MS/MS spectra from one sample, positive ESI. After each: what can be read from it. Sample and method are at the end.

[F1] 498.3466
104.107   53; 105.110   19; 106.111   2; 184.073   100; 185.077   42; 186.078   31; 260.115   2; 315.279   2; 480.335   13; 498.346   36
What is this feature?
The ion is C24H51NO7P+. Likely class: Glycerophospholipids. The selected precursor is its M+2 isotope peak. It comes off at 7.7 min.

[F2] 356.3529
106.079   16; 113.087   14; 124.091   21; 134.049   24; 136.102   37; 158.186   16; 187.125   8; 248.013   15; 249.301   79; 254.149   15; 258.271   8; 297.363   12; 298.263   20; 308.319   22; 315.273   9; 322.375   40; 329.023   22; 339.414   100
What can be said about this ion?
Best ion formula, uncertain: C22H46NO2+. Some main peaks are unassigned, so the spectrum may be mixed. It comes off at 7.4 min.

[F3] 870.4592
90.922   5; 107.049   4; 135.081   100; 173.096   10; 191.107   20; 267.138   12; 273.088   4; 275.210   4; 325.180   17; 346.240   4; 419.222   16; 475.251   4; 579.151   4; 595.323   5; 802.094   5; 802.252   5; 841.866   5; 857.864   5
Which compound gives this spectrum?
Likely formula C54H60O9 ([M+NH4]+, ion C54H64NO9+). It comes off at 7.0 min.
Structure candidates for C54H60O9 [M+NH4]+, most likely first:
- CC(C)(c1ccc(O)cc1)c1ccc(OCC(O)COc2ccc(C(C)(C)c3ccc(OCC(O)COc4ccc(C(C)(C)c5ccc(OCC6CO6)cc5)cc4)cc3)cc2)cc1 (in silico): 20%
- CC1(C)c2ccc(cc2)OCC(O)COc2ccc(cc2)C(C)(C)c2ccc(cc2)OCC(O)COc2ccc(cc2)C(C)(C)c2ccc(cc2)OCC(O)COc2ccc1cc2: 4%
- something else: 76%
Peaks:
- m/z 107.049 C7H7O+
- m/z 135.081 C9H11O+
- m/z 173.096 C12H13O+
- m/z 191.107 C12H15O2+
- m/z 267.138 C18H19O2+
- m/z 325.180 C21H25O3+
- m/z 419.222 C27H31O4+
- m/z 595.323 C42H43O3+

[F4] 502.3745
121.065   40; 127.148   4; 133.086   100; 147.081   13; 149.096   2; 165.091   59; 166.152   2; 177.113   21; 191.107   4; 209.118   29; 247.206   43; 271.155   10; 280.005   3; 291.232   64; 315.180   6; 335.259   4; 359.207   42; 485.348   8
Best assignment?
Tentatively CCCCCCCCCc1ccc(OCCOCCOCCOCCOCCOCCO)cc1 or a related isomer (C27H48O7, [M+NH4]+). It comes off at 7.3 min.
Structure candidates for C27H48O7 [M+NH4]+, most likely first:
- CCCCCCCCCc1ccc(OCCOCCOCCOCCOCCOCCO)cc1: 37%
- CCCCCCC(C)(C)c1ccc(OCCOCCOCCOCCOCCOCCO)cc1: 29%
- CCC(C)CCC(CC)c1ccc(OCCOCCOCCOCCOCCOCCO)cc1: 4%
- something else: 30%
Peaks:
- m/z 121.065 C8H9O+
- m/z 147.081 C10H11O+
- m/z 165.091 C10H13O2+
- m/z 191.107 C12H15O2+
- m/z 209.118 C12H17O3+
- m/z 247.206 C17H27O+
- m/z 271.155 C14H23O5+
- m/z 315.180 C16H27O6+
- m/z 359.207 C18H31O7+
- m/z 485.348 C27H49O7+ (loss of NH3)

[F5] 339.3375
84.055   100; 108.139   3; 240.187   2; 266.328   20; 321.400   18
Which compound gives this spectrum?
Best ion formula, uncertain: C21H43N2O+. A better scan would help confirm this. Some main peaks are unassigned, so the spectrum may be mixed. It comes off at 6.9 min.

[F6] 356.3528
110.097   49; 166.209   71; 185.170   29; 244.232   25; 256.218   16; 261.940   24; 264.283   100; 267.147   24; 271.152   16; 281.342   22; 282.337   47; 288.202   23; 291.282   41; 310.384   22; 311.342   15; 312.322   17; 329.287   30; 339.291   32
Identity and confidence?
Best ion formula, uncertain: C22H46NO2+. Some main peaks are unassigned, so the spectrum may be mixed. It comes off at 7.1 min.

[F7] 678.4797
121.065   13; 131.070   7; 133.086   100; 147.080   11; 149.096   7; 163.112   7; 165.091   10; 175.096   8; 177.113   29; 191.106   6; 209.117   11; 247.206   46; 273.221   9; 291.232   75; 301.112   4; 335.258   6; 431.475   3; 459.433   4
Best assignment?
Tentatively CCCCCCCCCc1ccc(OCCOCCOCCOCCOCCOCCOCCOCCOCCOCCO)cc1 or a related isomer (C35H64O11, [M+NH4]+). It comes off at 7.0 min.
Structure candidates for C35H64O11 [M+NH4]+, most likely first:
- CCCCCCCCCc1ccc(OCCOCCOCCOCCOCCOCCOCCOCCOCCOCCO)cc1: 34%
- CC(C)CC(C)CC(C)c1ccc(OCCOCCOCCOCCOCCOCCOCCOCCOCCOCCO)cc1: 6%
- CCC(C)CCC(CC)c1ccc(OCCOCCOCCOCCOCCOCCOCCOCCOCCOCCO)cc1: 6%
- CCCCCCC(C)(C)c1ccc(OCCOCCOCCOCCOCCOCCOCCOCCOCCOCCO)cc1: 4%
- CC(C)CCCCCCc1ccc(OCCOCCOCCOCCOCCOCCOCCOCCOCCOCCO)cc1: 3%
- something else: 47%
Peaks:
- m/z 121.065 C8H9O+
- m/z 131.070 C6H11O3+
- m/z 133.086 C6H13O3+
- m/z 147.080 C10H11O+
- m/z 149.096 C10H13O+
- m/z 163.112 C11H15O+
- m/z 165.091 C10H13O2+
- m/z 175.096 C8H15O4+
- m/z 177.113 C8H17O4+
- m/z 191.106 C12H15O2+
- m/z 209.117 C12H17O3+
- m/z 247.206 C17H27O+
- m/z 273.221 C19H29O+
- m/z 291.232 C19H31O2+
- m/z 335.258 C21H35O3+

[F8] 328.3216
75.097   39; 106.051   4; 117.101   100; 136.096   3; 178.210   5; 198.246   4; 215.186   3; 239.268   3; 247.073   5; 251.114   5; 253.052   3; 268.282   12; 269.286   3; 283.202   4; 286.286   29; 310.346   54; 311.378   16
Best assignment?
The ion is C20H42NO2+. Some main peaks are unassigned, so the spectrum may be mixed. It comes off at 7.5 min.

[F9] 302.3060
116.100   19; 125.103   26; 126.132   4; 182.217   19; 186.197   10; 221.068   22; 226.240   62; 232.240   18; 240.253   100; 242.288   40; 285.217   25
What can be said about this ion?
Best ion formula, uncertain: C18H40NO2+. Some main peaks are unassigned, so the spectrum may be mixed. It comes off at 7.5 min.

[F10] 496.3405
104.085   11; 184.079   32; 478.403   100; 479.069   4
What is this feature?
Best ion formula, uncertain: C24H51NO7P+. Some main peaks are unassigned, so the spectrum may be mixed. It comes off at 7.8 min.

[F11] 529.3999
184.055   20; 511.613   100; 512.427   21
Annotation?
The ion is C32H53N2O4+. A better scan would help confirm this. Some main peaks are unassigned, so the spectrum may be mixed. It comes off at 7.9 min.

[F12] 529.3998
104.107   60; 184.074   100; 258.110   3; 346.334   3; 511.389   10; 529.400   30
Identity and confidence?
Candidate ion formulas, none certain: C32H53N2O4+ (score 0.89, explains 88%). Top candidate: [M+H]+ of C32H52N2O4. Assuming C32H53N2O4+: main product ions: 511.389 C32H51N2O3+, 104.107 C5H14NO+. It comes off at 8.0 min.

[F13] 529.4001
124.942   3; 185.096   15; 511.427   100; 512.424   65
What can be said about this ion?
Best ion formula, uncertain: C32H53N2O4+. Some main peaks are unassigned, so the spectrum may be mixed. It comes off at 7.7 min.

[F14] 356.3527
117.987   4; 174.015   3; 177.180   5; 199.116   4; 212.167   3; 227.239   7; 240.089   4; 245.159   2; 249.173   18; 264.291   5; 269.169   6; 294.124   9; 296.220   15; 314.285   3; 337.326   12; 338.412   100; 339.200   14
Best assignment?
The ion is C22H46NO2+. Some main peaks are unassigned, so the spectrum may be mixed. It comes off at 7.8 min.

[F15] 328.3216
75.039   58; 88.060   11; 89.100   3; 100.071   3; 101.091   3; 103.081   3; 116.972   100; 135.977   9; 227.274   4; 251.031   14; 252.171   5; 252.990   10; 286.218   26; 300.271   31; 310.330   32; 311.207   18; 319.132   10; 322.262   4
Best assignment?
Best ion formula, uncertain: C20H42NO2+. Some main peaks are unassigned, so the spectrum may be mixed. It comes off at 7.1 min.

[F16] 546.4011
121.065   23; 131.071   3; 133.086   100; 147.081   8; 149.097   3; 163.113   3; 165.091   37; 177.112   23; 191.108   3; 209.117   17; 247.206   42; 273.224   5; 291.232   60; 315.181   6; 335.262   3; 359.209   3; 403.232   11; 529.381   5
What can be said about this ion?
Tentatively CCCCCCCCCc1ccc(OCCOCCOCCOCCOCCOCCOCCO)cc1 or a related isomer (C29H52O8, [M+NH4]+). It comes off at 6.9 min.
Structure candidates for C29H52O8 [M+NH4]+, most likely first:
- CCCCCCCCCc1ccc(OCCOCCOCCOCCOCCOCCOCCO)cc1: 21%
- CCCCCCC(C)(C)c1ccc(OCCOCCOCCOCCOCCOCCOCCO)cc1: 17%
- something else: 62%
Peaks:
- m/z 121.065 C8H9O+
- m/z 147.081 C10H11O+
- m/z 165.091 C10H13O2+
- m/z 209.117 C12H17O3+
- m/z 247.206 C17H27O+
- m/z 291.232 C19H31O2+
- m/z 315.181 C16H27O6+
- m/z 403.232 C20H35O8+

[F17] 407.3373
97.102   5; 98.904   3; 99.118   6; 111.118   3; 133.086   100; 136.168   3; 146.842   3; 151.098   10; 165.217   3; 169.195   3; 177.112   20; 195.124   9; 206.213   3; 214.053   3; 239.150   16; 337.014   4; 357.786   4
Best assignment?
Tentatively Laureth-5, CCCCCCCCCCCCOCCOCCOCCOCCOCCO or a related isomer (C22H46O6, [M+H]+). It comes off at 7.7 min.
Structure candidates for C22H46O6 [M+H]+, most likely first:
- Laureth-5, CCCCCCCCCCCCOCCOCCOCCOCCOCCO: 50%
- CCCCCCCCC(C)CCOCCOCCOCCOCCOCCO: 3%
- something else: 47%
Peaks:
- m/z 97.102 C7H13+
- m/z 99.118 C7H15+
- m/z 151.098 C6H15O4+

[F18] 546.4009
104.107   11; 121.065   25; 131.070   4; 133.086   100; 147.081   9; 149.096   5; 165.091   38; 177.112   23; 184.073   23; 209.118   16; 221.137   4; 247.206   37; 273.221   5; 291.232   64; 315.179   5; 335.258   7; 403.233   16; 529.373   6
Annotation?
Tentatively CCCCCCCCCc1ccc(OCCOCCOCCOCCOCCOCCOCCO)cc1 or a related isomer (C29H52O8, [M+NH4]+). It comes off at 7.4 min.
Structure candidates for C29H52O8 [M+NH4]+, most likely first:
- CCCCCCCCCc1ccc(OCCOCCOCCOCCOCCOCCOCCO)cc1: 21%
- CCCCCCC(C)(C)c1ccc(OCCOCCOCCOCCOCCOCCOCCO)cc1: 17%
- something else: 62%
Peaks:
- m/z 121.065 C8H9O+
- m/z 147.081 C10H11O+
- m/z 149.096 C10H13O+
- m/z 165.091 C10H13O2+
- m/z 184.073 C9H12O4+•
- m/z 209.118 C12H17O3+
- m/z 247.206 C17H27O+
- m/z 273.221 C19H29O+
- m/z 291.232 C19H31O2+
- m/z 403.233 C20H35O8+
- m/z 529.373 C29H53O8+ (loss of NH3)

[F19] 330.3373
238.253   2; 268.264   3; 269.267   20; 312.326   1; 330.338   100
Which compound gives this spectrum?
The ion is C20H44NO2+. A better scan would help confirm this. It comes off at 7.5 min.

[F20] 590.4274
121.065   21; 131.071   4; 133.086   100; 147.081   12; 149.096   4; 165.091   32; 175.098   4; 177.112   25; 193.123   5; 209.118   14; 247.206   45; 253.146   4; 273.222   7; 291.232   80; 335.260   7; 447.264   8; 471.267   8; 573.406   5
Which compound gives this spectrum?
Tentatively CCCCCCCCCc1ccc(OCCOCCOCCOCCOCCOCCOCCOCCO)cc1 or a related isomer (C31H56O9, [M+NH4]+). It comes off at 7.0 min.
Structure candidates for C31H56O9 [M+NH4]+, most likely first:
- CCCCCCCCCc1ccc(OCCOCCOCCOCCOCCOCCOCCOCCO)cc1: 29%
- CCC(C)CCC(CC)c1ccc(OCCOCCOCCOCCOCCOCCOCCOCCO)cc1: 4%
- CCCCCCC(C)(C)c1ccc(OCCOCCOCCOCCOCCOCCOCCOCCO)cc1: 4%
- CCCCC(CCCC)c1ccc(OCCOCCOCCOCCOCCOCCOCCOCCO)cc1: 3%
- something else: 60%
Peaks:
- m/z 121.065 C8H9O+
- m/z 147.081 C10H11O+
- m/z 149.096 C10H13O+
- m/z 165.091 C10H13O2+
- m/z 175.098 C8H15O4+
- m/z 193.123 C12H17O2+
- m/z 209.118 C12H17O3+
- m/z 247.206 C17H27O+
- m/z 273.222 C19H29O+
- m/z 291.232 C19H31O2+

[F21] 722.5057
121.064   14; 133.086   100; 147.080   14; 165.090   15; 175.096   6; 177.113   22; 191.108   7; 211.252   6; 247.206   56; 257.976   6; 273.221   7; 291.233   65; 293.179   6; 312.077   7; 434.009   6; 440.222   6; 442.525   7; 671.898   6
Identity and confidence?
Tentatively CCCCCCCCCc1ccc(OCCOCCOCCOCCOCCOCCOCCOCCOCCOCCOCCO)cc1 or a related isomer (C37H68O12, [M+NH4]+). It comes off at 7.1 min.
Structure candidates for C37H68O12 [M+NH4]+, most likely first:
- CCCCCCCCCc1ccc(OCCOCCOCCOCCOCCOCCOCCOCCOCCOCCOCCO)cc1: 39%
- CCCCCCC(C)(C)c1ccc(OCCOCCOCCOCCOCCOCCOCCOCCOCCOCCOCCO)cc1: 5%
- CCC(C)CCC(CC)c1ccc(OCCOCCOCCOCCOCCOCCOCCOCCOCCOCCOCCO)cc1: 5%
- CCCCCC(C)(CC)c1ccc(OCCOCCOCCOCCOCCOCCOCCOCCOCCOCCOCCO)cc1: 4%
- something else: 47%
Peaks:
- m/z 121.064 C8H9O+
- m/z 133.086 C6H13O3+
- m/z 165.090 C10H13O2+
- m/z 175.096 C8H15O4+
- m/z 177.113 C8H17O4+
- m/z 191.108 C12H15O2+
- m/z 247.206 C17H27O+
- m/z 273.221 C19H29O+
- m/z 291.233 C19H31O2+

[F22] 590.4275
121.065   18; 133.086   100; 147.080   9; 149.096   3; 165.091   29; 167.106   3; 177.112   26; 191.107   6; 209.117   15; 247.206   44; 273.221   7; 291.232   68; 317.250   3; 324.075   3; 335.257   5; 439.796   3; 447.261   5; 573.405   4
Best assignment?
Tentatively CCCCCCCCCc1ccc(OCCOCCOCCOCCOCCOCCOCCOCCO)cc1 or a related isomer (C31H56O9, [M+NH4]+). It comes off at 7.4 min.
Structure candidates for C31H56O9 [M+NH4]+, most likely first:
- CCCCCCCCCc1ccc(OCCOCCOCCOCCOCCOCCOCCOCCO)cc1: 29%
- CCC(C)CCC(CC)c1ccc(OCCOCCOCCOCCOCCOCCOCCOCCO)cc1: 4%
- CCCCCCC(C)(C)c1ccc(OCCOCCOCCOCCOCCOCCOCCOCCO)cc1: 4%
- CCCCC(CCCC)c1ccc(OCCOCCOCCOCCOCCOCCOCCOCCO)cc1: 3%
- something else: 60%
Peaks:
- m/z 121.065 C8H9O+
- m/z 147.080 C10H11O+
- m/z 165.091 C10H13O2+
- m/z 191.107 C12H15O2+
- m/z 209.117 C12H17O3+
- m/z 247.206 C17H27O+
- m/z 273.221 C19H29O+
- m/z 291.232 C19H31O2+
- m/z 447.261 C22H39O9+

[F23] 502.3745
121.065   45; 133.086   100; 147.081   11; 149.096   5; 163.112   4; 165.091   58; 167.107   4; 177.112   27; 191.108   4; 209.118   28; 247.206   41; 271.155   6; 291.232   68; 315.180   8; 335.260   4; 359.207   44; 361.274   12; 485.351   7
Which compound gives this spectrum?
Tentatively CCCCCCCCCc1ccc(OCCOCCOCCOCCOCCOCCO)cc1 or a related isomer (C27H48O7, [M+NH4]+). It comes off at 6.9 min.
Structure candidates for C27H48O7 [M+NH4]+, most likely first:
- CCCCCCCCCc1ccc(OCCOCCOCCOCCOCCOCCO)cc1: 37%
- CCCCCCC(C)(C)c1ccc(OCCOCCOCCOCCOCCOCCO)cc1: 29%
- CCC(C)CCC(CC)c1ccc(OCCOCCOCCOCCOCCOCCO)cc1: 4%
- something else: 30%
Peaks:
- m/z 121.065 C8H9O+
- m/z 147.081 C10H11O+
- m/z 149.096 C10H13O+
- m/z 163.112 C11H15O+
- m/z 165.091 C10H13O2+
- m/z 209.118 C12H17O3+
- m/z 247.206 C17H27O+
- m/z 271.155 C14H23O5+
- m/z 315.180 C16H27O6+
- m/z 359.207 C18H31O7+

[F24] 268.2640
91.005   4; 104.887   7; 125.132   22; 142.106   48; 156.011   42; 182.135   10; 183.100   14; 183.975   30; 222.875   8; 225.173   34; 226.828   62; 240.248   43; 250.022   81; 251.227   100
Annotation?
Best ion formula, uncertain: C17H34NO+. A better scan would help confirm this. Some main peaks are unassigned, so the spectrum may be mixed. It comes off at 7.2 min.

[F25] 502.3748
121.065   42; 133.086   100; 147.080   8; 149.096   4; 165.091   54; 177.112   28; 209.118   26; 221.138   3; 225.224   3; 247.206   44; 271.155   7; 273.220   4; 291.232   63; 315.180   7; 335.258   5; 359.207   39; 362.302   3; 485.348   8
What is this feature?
Tentatively CCCCCCCCCc1ccc(OCCOCCOCCOCCOCCOCCO)cc1 or a related isomer (C27H48O7, [M+NH4]+). It comes off at 7.5 min.
Structure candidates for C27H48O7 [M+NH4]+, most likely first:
- CCCCCCCCCc1ccc(OCCOCCOCCOCCOCCOCCO)cc1: 37%
- CCCCCCC(C)(C)c1ccc(OCCOCCOCCOCCOCCOCCO)cc1: 29%
- CCC(C)CCC(CC)c1ccc(OCCOCCOCCOCCOCCOCCO)cc1: 4%
- something else: 30%
Peaks:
- m/z 121.065 C8H9O+
- m/z 147.080 C10H11O+
- m/z 165.091 C10H13O2+
- m/z 209.118 C12H17O3+
- m/z 247.206 C17H27O+
- m/z 271.155 C14H23O5+
- m/z 315.180 C16H27O6+
- m/z 359.207 C18H31O7+
- m/z 485.348 C27H49O7+ (loss of NH3)

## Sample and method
Sample origin: Homo sapiens
Acquired on: LTQ Orbitrap Velos
This injection: strain: HEK293T; material: cells; treatment: viral protein N plasmid; time: 48 h
Dataset: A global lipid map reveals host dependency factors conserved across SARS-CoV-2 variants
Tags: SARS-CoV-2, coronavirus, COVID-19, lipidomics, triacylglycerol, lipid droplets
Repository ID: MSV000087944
